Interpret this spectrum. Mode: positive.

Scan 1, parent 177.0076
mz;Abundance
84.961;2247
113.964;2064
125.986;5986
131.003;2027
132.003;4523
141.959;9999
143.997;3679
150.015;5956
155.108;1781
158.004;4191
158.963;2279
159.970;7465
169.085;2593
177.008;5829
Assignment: Reads as iron adduct ion (FeC5H10N2Na+). It comes off at 0.8 min.

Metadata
Acquired on: maXis
Study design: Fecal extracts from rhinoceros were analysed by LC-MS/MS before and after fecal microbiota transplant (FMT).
This injection: method: maXis C18 UHPLC positive; run type: blank
Dataset: SD Zoo - Rhino FMT - Maxis
